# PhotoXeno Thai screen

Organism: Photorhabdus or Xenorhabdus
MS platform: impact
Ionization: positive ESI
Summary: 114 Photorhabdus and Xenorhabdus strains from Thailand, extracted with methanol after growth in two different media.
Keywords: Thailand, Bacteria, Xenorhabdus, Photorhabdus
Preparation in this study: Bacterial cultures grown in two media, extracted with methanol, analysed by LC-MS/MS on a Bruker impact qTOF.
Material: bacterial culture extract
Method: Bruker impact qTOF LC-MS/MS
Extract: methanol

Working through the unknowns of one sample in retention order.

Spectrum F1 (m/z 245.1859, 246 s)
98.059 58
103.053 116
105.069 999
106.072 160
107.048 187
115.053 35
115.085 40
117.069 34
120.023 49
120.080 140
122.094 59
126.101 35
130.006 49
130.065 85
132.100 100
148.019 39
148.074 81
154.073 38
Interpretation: Formula candidates: C12H25N2O3+ (score 0.09, explains 77%). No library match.

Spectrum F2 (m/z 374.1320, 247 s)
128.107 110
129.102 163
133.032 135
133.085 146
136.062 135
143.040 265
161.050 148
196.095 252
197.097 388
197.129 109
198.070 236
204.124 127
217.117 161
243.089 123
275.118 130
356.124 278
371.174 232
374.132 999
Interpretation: Tentative composition C16H21N3NaO6+. This ion alone may not settle the call. Estimated probability 0.73.
Fragment ions: 128.107 C7H14NO+; 129.102 C6H13N2O+; 133.085 C6H13O3+; 198.070 C4H12N3O6+; 356.124 C16H19N3NaO5+; 374.132 C16H21N3NaO6+ precursor

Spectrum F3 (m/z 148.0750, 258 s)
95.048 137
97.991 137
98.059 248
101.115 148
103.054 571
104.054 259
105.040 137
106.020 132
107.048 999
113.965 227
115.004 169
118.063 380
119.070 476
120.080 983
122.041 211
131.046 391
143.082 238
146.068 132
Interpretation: The ion is C9H10NO+.

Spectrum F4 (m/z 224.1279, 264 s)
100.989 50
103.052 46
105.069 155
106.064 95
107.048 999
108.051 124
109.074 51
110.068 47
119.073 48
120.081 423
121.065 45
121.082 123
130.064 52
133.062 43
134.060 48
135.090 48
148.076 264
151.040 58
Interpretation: Tentative composition C12H18NO3+. Estimated probability 0.80.
Fragment ions: 103.052 C8H7+; 105.069 C8H9+; 106.064 C7H8N+; 107.048 C7H7O+; 120.081 C8H10N+; 121.065 C8H9O+; 130.064 C9H8N+; 133.062 C9H9O+; 134.060 C8H8NO+; 148.076 C9H10NO+

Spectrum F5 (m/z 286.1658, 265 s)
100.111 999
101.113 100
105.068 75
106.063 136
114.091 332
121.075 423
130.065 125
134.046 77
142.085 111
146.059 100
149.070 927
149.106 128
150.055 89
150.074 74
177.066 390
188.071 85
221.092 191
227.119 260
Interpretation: Tentative composition C15H20N5O+. A better scan would help confirm this. Estimated probability 0.63.
Fragment ions: 100.111 C6H14N+; 105.068 C8H9+; 106.063 C7H8N+; 114.091 C6H12NO+; 121.075 C7H9N2+; 130.065 C9H8N+; 134.046 C5H4N5+; 146.059 C9H8NO+; 149.070 C8H9N2O+; 149.106 C9H13N2+; 227.119 C14H15N2O+

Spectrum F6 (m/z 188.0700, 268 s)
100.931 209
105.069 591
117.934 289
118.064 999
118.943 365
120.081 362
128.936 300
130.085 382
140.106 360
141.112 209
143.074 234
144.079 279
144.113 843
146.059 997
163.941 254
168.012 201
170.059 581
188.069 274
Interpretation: The ion is C11H10NO2+. Some main peaks are unassigned, so the spectrum may be mixed.

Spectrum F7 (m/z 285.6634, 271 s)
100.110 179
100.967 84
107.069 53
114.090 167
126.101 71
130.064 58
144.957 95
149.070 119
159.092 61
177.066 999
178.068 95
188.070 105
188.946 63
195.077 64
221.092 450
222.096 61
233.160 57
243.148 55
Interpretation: No confident formula. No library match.

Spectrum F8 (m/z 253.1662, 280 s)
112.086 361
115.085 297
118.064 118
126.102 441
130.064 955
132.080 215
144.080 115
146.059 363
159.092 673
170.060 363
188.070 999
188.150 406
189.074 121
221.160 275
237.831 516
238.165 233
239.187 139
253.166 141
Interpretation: Small ions: 115.085 C5H11N2O+. No confident formula. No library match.

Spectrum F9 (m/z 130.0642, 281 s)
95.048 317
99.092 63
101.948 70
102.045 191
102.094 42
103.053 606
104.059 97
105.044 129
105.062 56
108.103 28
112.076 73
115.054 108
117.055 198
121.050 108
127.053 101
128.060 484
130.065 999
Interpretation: Likely formula C9H7N ([M+H]+, ion C9H8N+).

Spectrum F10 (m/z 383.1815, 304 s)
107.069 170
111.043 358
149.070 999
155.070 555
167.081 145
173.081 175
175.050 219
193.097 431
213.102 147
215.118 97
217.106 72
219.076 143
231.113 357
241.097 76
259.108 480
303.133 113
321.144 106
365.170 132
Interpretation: Tentative composition C18H27N2O7+. A better scan would help confirm this. Estimated probability 0.58.
Fragment ions: 107.069 C4H11O3+; 111.043 C6H7O2+; 149.070 C8H9N2O+; 155.070 C8H11O3+; 167.081 C8H11N2O2+; 173.081 C8H13O4+; 175.050 C9H7N2O2+; 193.097 C10H13N2O2+; 215.118 C13H15N2O+; 217.106 C10H17O5+; 219.076 C11H11N2O3+; 231.113 C13H15N2O2+; 303.133 C16H19N2O4+; 321.144 C16H21N2O5+; 365.170 C18H25N2O6+

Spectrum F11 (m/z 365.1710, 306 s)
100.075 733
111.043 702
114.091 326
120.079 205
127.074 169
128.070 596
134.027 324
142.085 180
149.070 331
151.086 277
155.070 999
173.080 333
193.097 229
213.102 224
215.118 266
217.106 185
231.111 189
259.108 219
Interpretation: Formula candidates: C15H29N2O6S+ (score 0.12, explains 97%). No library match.

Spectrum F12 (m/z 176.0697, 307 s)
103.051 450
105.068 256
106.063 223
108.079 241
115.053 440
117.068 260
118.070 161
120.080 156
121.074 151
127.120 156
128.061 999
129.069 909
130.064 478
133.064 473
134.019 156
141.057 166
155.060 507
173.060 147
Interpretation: Likely formula C10H9NO2 ([M+H]+, ion C10H10NO2+). Some main peaks are unassigned, so the spectrum may be mixed.

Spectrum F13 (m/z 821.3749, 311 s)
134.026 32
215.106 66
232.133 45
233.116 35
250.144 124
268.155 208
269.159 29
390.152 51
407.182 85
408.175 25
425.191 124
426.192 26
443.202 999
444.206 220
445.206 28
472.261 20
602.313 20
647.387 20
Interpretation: Tentative composition C41H52ClF2N10O4+. Estimated probability 0.51.

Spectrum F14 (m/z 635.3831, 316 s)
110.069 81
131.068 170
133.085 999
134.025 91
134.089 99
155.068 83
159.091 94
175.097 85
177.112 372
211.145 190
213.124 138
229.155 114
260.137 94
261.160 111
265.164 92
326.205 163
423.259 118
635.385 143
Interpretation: [M+H]+ of C28H58O15, probably HO-PEG14-OH, OCCOCCOCCOCCOCCOCCOCCOCCOCCOCCOCCOCCOCCOCCO. Likely class: Organooxygen compounds. Estimated probability 0.83.
Fragment ions: 131.068 C6H11O3+; 133.085 C6H13O3+ from *CCOCCOCCO; 155.068 C8H11O3+; 175.097 C8H15O4+; 177.112 C8H17O4+ from *CCOCCOCCOCCO; 211.145 C16H19+; 213.124 C15H17O+; 229.155 C16H21O+; 261.160 C20H21+; 265.164 C12H25O6+ from *CCOCCOCCOCCOCCOCCO; 635.385 C28H59O15+ precursor
Structure candidates for C28H58O15 [M+H]+, most likely first: HO-PEG14-OH, OCCOCCOCCOCCOCCOCCOCCOCCOCCOCCOCCOCCOCCOCCO (83%); other (17%)

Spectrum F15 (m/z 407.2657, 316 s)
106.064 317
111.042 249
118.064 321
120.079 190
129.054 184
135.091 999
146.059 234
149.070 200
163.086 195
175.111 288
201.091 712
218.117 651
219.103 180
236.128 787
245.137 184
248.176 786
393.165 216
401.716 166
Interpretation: Formula candidates: C26H35N2O2+ (score 0.35, explains 85%). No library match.

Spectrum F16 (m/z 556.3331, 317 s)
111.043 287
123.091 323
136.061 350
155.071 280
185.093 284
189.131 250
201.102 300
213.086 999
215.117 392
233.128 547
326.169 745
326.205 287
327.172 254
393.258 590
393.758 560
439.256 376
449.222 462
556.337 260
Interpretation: No confident formula. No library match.

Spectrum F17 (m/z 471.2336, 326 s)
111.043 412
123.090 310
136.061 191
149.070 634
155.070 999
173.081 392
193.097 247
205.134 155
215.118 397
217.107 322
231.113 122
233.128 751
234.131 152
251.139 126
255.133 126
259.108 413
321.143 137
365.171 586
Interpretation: Likely formula C22H34N2O9 ([M+H]+, ion C22H35N2O9+). Estimated probability 0.88.
Fragment ions: 111.043 C6H7O2+; 123.090 C7H11N2+; 136.061 C4H10NO4+; 149.070 C8H9N2O+; 155.070 C8H11O3+; 173.081 C8H13O4+; 193.097 C10H13N2O2+; 205.134 C12H17N2O+; 215.118 C13H15N2O+; 217.107 C10H17O5+; 233.128 C13H17N2O2+; 255.133 C12H19N2O4+; 365.171 C18H25N2O6+

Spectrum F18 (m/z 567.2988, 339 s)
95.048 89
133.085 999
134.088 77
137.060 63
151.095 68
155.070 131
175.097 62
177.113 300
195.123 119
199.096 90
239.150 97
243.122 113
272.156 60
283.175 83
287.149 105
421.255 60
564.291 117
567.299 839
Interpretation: Formula candidates: C26H47O13+ (score 0.43, explains 84%). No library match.

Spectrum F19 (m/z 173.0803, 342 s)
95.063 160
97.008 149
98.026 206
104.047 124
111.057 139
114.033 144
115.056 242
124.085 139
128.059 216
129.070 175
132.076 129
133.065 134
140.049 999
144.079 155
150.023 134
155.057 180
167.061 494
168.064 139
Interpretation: Tentative composition C8H13O4+. A better scan would help confirm this. Some main peaks are unassigned, so the spectrum may be mixed.

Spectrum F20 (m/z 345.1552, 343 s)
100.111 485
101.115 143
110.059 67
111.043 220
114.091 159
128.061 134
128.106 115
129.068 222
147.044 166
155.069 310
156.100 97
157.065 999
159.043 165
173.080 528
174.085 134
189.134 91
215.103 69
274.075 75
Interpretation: Tentative composition C16H25O8+. A better scan would help confirm this. Estimated probability 0.70.
Fragment ions: 111.043 C6H7O2+; 129.068 C10H9+; 147.044 C9H7O2+; 155.069 C8H11O3+; 157.065 C11H9O+; 159.043 C10H7O2+; 173.080 C8H13O4+; 215.103 C14H15O2+

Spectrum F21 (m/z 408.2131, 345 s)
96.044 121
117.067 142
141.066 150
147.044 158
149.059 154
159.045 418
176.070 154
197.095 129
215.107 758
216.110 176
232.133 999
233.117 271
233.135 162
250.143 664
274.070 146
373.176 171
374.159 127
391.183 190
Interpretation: Likely formula C20H29N3O6 ([M+H]+, ion C20H30N3O6+). Likely class: Carboxylic acids and derivatives. Estimated probability 0.79.
Fragment ions: 96.044 C5H6NO+; 141.066 C6H9N2O2+; 147.044 C9H7O2+; 149.059 C9H9O2+; 159.045 C10H7O2+; 176.070 C10H10NO2+; 197.095 C14H13O+; 215.107 C14H15O2+; 232.133 C14H18NO2+; 233.117 C14H17O3+; 250.143 C14H20NO3+; 373.176 C20H25N2O5+; 391.183 C20H27N2O6+
Structure candidates for C20H29N3O6 [M+H]+, most likely first: CC(C)CC(NC(=O)CC(O)C(N)CC(N)=O)C1Cc2cccc(O)c2C(=O)O1 (in silico) (11%); other (89%)

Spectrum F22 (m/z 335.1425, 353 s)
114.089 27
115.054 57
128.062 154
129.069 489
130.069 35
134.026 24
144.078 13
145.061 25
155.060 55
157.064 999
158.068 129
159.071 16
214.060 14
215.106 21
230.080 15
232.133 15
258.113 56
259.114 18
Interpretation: Formula candidates: C17H23N2O3S+ (score 0.10, explains 100%). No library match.

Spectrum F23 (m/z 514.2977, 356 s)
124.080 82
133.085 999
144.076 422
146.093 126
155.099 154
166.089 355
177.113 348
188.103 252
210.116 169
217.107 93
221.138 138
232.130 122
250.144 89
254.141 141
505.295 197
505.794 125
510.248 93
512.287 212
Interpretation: No confident formula. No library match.

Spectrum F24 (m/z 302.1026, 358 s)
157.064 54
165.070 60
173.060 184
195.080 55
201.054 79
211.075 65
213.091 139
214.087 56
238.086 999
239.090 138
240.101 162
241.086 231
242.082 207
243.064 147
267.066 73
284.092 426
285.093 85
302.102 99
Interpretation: Likely metal adduct ion. Estimated probability 0.71.

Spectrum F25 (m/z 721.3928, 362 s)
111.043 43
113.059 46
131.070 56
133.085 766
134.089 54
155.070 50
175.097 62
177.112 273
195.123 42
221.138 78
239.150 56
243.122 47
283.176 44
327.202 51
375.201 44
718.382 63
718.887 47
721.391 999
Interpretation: Formula candidates: C35H61O15+ (score 0.28, explains 87%); C42H57O10+ (score 0.23, explains 87%). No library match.
